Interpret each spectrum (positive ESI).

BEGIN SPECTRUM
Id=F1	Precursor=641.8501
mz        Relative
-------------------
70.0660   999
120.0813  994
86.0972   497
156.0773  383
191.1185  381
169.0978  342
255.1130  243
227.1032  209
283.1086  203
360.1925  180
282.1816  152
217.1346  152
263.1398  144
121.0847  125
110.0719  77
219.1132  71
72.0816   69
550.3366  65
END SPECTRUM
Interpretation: By mass alone: 169.0978 C8H13N2O2+, 156.0773 C6H10N3O2+, 120.0813 C8H10N+, 110.0719 C5H8N3+, 86.0972 C5H12N+. No formula scored well. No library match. RT 12.0 min.

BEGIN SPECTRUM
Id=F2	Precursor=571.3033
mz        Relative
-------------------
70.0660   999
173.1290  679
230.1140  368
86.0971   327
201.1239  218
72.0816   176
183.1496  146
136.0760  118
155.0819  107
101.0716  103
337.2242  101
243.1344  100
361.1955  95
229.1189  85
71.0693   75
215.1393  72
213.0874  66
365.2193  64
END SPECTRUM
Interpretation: By mass alone: 173.1290 C8H17N2O2+, 155.0819 C7H11N2O2+, 136.0760 C8H10NO+, 101.0716 C4H9N2O+, 86.0971 C5H12N+. No formula scored well. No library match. RT 12.0 min.

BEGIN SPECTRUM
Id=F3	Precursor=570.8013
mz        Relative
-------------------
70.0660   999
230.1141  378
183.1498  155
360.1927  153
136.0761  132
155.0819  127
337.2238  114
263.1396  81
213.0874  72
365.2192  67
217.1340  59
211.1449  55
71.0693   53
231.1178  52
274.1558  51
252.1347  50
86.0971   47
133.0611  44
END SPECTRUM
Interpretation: By mass alone: 155.0819 C7H11N2O2+, 136.0761 C8H10NO+. No formula scored well. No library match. RT 11.9 min.

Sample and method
Source: Pseudomonas donghuensis
MS platform: Q Exactive
Preparation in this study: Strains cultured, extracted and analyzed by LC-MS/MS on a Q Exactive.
Strain: HYS
Data set: Tiny Earth JGI strains Batch 1
Keywords: Tiny Earth, JGI, Antibiotic Discovery
Repository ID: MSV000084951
